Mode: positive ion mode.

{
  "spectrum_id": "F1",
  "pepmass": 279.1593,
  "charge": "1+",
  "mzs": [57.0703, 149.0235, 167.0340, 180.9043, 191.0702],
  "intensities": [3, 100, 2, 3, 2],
  "ion": ["", "C8H5O3+ loss of C8H18O", "", "", ""]
}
Ion C16H23O4+, likely [M+H]+ of C16H22O4; structure open. Class: Benzene and substituted derivatives.
Structure candidates for C16H22O4 [M+H]+, most likely first: Diisobutyl phthalate, CC(C)COC(=O)c1ccccc1C(=O)OCC(C)C: 27%; Octyl hydrogen phthalate, CCCCCCCCOC(=O)c1ccccc1C(=O)O: 9%; Dibutyl phthalate, CCCCOC(=O)c1ccccc1C(=O)OCCCC: 9%; none of these: 55%

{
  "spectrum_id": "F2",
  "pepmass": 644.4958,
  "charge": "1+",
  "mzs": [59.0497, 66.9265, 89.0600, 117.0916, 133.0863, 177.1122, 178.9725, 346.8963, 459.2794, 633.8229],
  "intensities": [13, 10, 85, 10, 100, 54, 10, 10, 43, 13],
  "ion": ["C3H7O+", "", "C4H9O2+", "C6H13O2+", "C6H13O3+", "C8H17O4+", "", "", "C20H43O11+ loss of C12H27N", ""]
}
Ion C32H70NO11+, likely [M+NH4]+ of C32H66O11; structure open. Class: Organooxygen compounds.
Structure candidates for C32H66O11 [M+NH4]+, most likely first: CCCCCCCCCCCCOCCOCCOCCOCCOCCOCCOCCOCCOCCOCCO: 37%; CC(C)CC(C)CC(CC(C)C)OCCOCCOCCOCCOCCOCCOCCOCCOCCOCCO: 6%; CCCCCCCCCCC(C)OCCOCCOCCOCCOCCOCCOCCOCCOCCOCCO (in silico): 4%; none of these: 53%

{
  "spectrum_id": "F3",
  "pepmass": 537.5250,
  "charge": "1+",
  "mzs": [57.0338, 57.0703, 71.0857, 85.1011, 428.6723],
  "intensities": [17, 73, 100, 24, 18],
  "ion": ["C3H5O+", "C4H9+", "C5H11+", "C6H13+", ""]
}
Ion formula probably C35H69O3+.

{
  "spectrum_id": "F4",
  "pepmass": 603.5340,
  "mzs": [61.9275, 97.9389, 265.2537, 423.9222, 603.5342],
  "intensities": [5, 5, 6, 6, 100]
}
Likely inorganic or metal-containing ion.

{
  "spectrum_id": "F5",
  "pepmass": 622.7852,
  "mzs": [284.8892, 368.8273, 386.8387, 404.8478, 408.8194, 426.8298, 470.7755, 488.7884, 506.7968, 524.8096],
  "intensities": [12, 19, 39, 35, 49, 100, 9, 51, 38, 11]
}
Likely inorganic or metal-containing ion.

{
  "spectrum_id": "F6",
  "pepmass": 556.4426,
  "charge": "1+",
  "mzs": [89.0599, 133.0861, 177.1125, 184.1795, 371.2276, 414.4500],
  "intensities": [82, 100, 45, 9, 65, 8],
  "ion": ["C4H9O2+", "C6H13O3+", "C8H17O4+", "", "C16H35O9+ loss of C12H27N", ""]
}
Likely Octaethylene glycol monododecyl ether, CCCCCCCCCCCCOCCOCCOCCOCCOCCOCCOCCOCCO or a close isomer (C28H58O9, [M+NH4]+). Class: Organooxygen compounds.
Structure candidates for C28H58O9 [M+NH4]+, most likely first: Octaethylene glycol monododecyl ether, CCCCCCCCCCCCOCCOCCOCCOCCOCCOCCOCCOCCO: 75%; none of these: 25%

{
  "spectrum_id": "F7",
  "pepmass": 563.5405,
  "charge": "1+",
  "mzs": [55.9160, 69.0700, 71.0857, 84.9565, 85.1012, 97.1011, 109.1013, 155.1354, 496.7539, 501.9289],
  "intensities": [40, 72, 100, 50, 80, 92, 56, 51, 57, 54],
  "ion": ["", "C5H9+", "C5H11+", "", "C6H13+", "C7H13+", "C8H13+", "", "", ""]
}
Ion formula probably C37H71O3+.

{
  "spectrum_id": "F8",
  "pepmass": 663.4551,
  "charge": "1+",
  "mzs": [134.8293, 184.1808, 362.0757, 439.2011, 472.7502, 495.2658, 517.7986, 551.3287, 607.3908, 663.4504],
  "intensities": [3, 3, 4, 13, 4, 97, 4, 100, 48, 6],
  "ion": ["", "", "", "", "", "C30H40O4P+ loss of C12H24", "", "C34H48O4P+ loss of C8H16", "C38H56O4P+ loss of C4H8", "precursor"]
}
[M+H]+ of C42H63O4P, probably Tris(2,4-di-tert-butylphenyl)phosphate, CC(C)(C)c1ccc(OP(=O)(Oc2ccc(C(C)(C)C)cc2C(C)(C)C)Oc2ccc(C(C)(C)C)cc2C(C)(C)C)c(C(C)(C)C)c1. Class: Organic phosphoric acids and derivatives.
Structure candidates for C42H63O4P [M+H]+, most likely first: Tris(2,4-di-tert-butylphenyl)phosphate, CC(C)(C)c1ccc(OP(=O)(Oc2ccc(C(C)(C)C)cc2C(C)(C)C)Oc2ccc(C(C)(C)C)cc2C(C)(C)C)c(C(C)(C)C)c1: 79%; tris(3,5-ditert-butylphenyl) phosphate, CC(C)(C)c1cc(OP(=O)(Oc2cc(C(C)(C)C)cc(C(C)(C)C)c2)Oc2cc(C(C)(C)C)cc(C(C)(C)C)c2)cc(C(C)(C)C)c1: 4%; none of these: 17%

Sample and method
Organism or sample type: Homo sapiens
Mass spectrometer: Thermo Q Exactive Orbitrap
Run details: material: LNCaP AI cells; extract: butanol-methanol (1:1); strain: LNCaP AI; method: positive polarity, reversed-phase C18; chromatography: Reversed phase; Acquity CSH C18 (100 x 2.1mm, 1.7um)
Project: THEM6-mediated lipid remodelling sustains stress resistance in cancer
